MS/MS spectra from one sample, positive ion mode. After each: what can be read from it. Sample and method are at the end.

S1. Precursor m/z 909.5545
{"m_z": [101.0577,101.0615,859.5177,877.5284,878.5334,891.5448,892.5482,909.5555], "relInt": [19,48,15,33,9,274,72,1000], "ion": ["","","","C46H78NaO14+ (CH4O lost)","","C47H80NaO14+ (H2O lost)","","C47H82NaO15+ (precursor)"]}
Annotation?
Ion C47H82NaO15+, likely [M+Na]+ of C47H82O15; structure open. Another ion of the same compound would help confirm this. Eluted at 502 s.

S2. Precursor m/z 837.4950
{"m_z": [125.0963,149.0963,619.3828,819.4874,820.4909,837.4979], "relInt": [10,10,9,292,69,1000], "ion": ["","","","C43H72NaO13+ (H2O lost)","","C43H74NaO14+ (precursor)"]}
Identity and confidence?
Ion C43H74NaO14+, likely [M+Na]+ of C43H74O14; structure open. Another ion of the same compound would help confirm this. Eluted at 502 s.

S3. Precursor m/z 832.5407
{"m_z": [125.0963,149.0963,253.1435,305.2112,433.2958,455.3164,473.3268,491.3374,615.3895,633.4007], "relInt": [612,553,489,336,289,318,642,559,504,1000], "ion": ["C8H13O+","C10H13O+","C14H21O4+","C19H29O3+","C26H41O5+","C29H43O4+","","C29H47O6+","",""]}
Annotation?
Ion C43H78NO14+, likely [M+NH4]+ of C43H74O14; structure open. Eluted at 503 s.
Ranked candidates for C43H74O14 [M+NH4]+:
0.14 Lonomycin C, COC1CC2(CCC(C)(C3CCC(C)(C4OC(C5OC(C)(O)C(C)C(OC)C5C)C(OC)C4C)O3)O2)OC(C(C)C2OC(O)(CC(=O)O)C(C)C(OC)C2C)C1C
0.86 other

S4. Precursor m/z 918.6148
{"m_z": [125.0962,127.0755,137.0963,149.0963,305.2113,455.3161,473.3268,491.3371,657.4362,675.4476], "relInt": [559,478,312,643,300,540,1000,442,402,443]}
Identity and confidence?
By mass alone: 149.0963 C10H13O+, 137.0963 C9H13O+, 127.0755 C7H11O2+, 125.0962 C8H13O+. Eluted at 507 s.

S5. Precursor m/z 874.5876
{"m_z": [125.0962,137.0961,149.0963,295.1907,305.2113,455.3159,473.3265,491.3374,657.4363,675.4473], "relInt": [471,249,505,284,319,504,1000,833,344,492], "ion": ["C8H13O+","C9H13O+","C10H13O+","C17H27O4+","C19H29O3+","C29H43O4+","C29H45O5+","C29H47O6+","",""]}
What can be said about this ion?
Ion C46H84NO14+, likely [M+NH4]+ of C46H80O14; structure open. This scan alone may not settle the call. Eluted at 508 s.

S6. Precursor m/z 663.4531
{"m_z": [123.0805,439.2035,495.2663,496.2695,551.3288,552.3317,607.3917,608.3956], "relInt": [36,138,1000,170,521,127,135,31], "ion": ["","C26H32O4P+","C30H40O4P+","","C34H48O4P+","","C38H56O4P+ (C4H8 lost)",""]}
What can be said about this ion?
Likely Tris(2,4-di-tert-butylphenyl)phosphate, CC(C)(C)c1ccc(OP(=O)(Oc2ccc(C(C)(C)C)cc2C(C)(C)C)Oc2ccc(C(C)(C)C)cc2C(C)(C)C)c(C(C)(C)C)c1 (C42H63O4P, [M+H]+). Eluted at 509 s.
Ranked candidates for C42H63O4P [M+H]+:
0.83 Tris(2,4-di-tert-butylphenyl)phosphate, CC(C)(C)c1ccc(OP(=O)(Oc2ccc(C(C)(C)C)cc2C(C)(C)C)Oc2ccc(C(C)(C)C)cc2C(C)(C)C)c(C(C)(C)C)c1
0.17 other

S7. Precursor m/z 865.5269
{"m_z": [123.0418,248.8178,281.1034,379.4412,694.6981,833.5027,834.5080,847.5172,848.5203,865.5286], "relInt": [15,12,12,12,14,58,20,172,37,1000], "ion": ["C5H8NaO2+","","C14H17O6+","","","C44H74NaO13+ (CH4O lost)","","C45H76NaO13+ (H2O lost)","","C45H78NaO14+ (precursor)"]}
What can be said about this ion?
Ion C45H78NaO14+, likely [M+Na]+ of C45H78O14; structure open. Eluted at 509 s.

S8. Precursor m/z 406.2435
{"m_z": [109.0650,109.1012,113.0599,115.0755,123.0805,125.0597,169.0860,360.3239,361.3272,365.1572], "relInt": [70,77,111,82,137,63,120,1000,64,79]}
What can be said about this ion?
Tentative composition C19H36NO8+. The call may need more than this one scan. Eluted at 510 s.

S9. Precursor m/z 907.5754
{"m_z": [641.4028,843.5233,844.5264,875.5495,876.5527,907.5754], "relInt": [37,202,44,1000,260,217], "ion": ["","","","C47H80NaO13+ (CH4O lost)","","C48H84NaO14+ (precursor)"]}
What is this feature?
Tentative composition C48H84NaO14+. Eluted at 512 s.

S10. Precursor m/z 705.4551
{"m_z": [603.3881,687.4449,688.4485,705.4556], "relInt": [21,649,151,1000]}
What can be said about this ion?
Losses from the precursor: H2O to 687.4449. Formula candidates: C38H66NaO10+, score 0.33; C35H65N2O12+, score 0.16. Eluted at 522 s.

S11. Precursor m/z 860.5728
{"m_z": [125.0963,129.0912,149.0963,267.1594,305.2113,455.3159,473.3267,491.3372,629.4052,647.4161], "relInt": [486,337,427,454,354,578,1000,948,510,806], "ion": ["C8H13O+","C7H13O2+","C10H13O+","C15H23O4+","C19H29O3+","C29H43O4+","","C29H47O6+","",""]}
Identity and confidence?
Tentative composition C45H82NO14+. Another ion of the same compound would help confirm this. Eluted at 527 s.

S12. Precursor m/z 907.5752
{"m_z": [100.9525,312.3679,843.5242,875.5498,876.5538,907.5761], "relInt": [17,18,21,525,132,1000], "ion": ["","","","C47H80NaO13+ (CH4O lost)","","C48H84NaO14+ (precursor)"]}
Annotation?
Tentative composition C48H84NaO14+. Eluted at 557 s.

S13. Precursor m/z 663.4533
{"m_z": [312.2628,312.2771,312.3379,312.3620,439.2032,495.2663,496.2689,551.3290,552.3318,607.3904], "relInt": [100,80,76,94,127,1000,123,512,106,103], "ion": ["","","","","C26H32O4P+","C30H40O4P+","","C34H48O4P+","","C38H56O4P+ (C4H8 lost)"]}
Best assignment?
Likely Tris(2,4-di-tert-butylphenyl)phosphate, CC(C)(C)c1ccc(OP(=O)(Oc2ccc(C(C)(C)C)cc2C(C)(C)C)Oc2ccc(C(C)(C)C)cc2C(C)(C)C)c(C(C)(C)C)c1 (C42H63O4P, [M+H]+). Eluted at 623 s.
Ranked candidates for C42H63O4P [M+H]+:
0.80 Tris(2,4-di-tert-butylphenyl)phosphate, CC(C)(C)c1ccc(OP(=O)(Oc2ccc(C(C)(C)C)cc2C(C)(C)C)Oc2ccc(C(C)(C)C)cc2C(C)(C)C)c(C(C)(C)C)c1
0.20 other

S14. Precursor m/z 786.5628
{"m_z": [120.9663,347.2926,361.3080,443.2534,457.2697,609.5464,631.5280,632.5314,729.5049,730.5084], "relInt": [50,111,87,90,69,192,540,114,1000,258], "ion": ["","","C22H42NaO2+","C21H41NaO6P+","C22H43NaO6P+","C38H73O5+","","","C38H75NaO9P+ (C3H7N lost)",""]}
What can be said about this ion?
Tentatively the lipid PE 36:0;O (C41H82NO9P, [M+Na]+). Eluted at 644 s.

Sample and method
Organism or sample type: Streptomyces sp.
Instrument: Q Exactive
Preparation in this study: Strains grown 14 days at 28 C on solid ISP-2 in 96-deep-well plates, extracted with methanol by sonication, dried, redissolved in 50% methanol. Kinetex C18 UHPLC, Q Exactive, positive mode DDA.
This injection: material: culture extract; method: C18 reversed phase, positive mode DDA, Q Exactive; medium: ISP-2 agar; extract: methanol; time: 14 days
Study: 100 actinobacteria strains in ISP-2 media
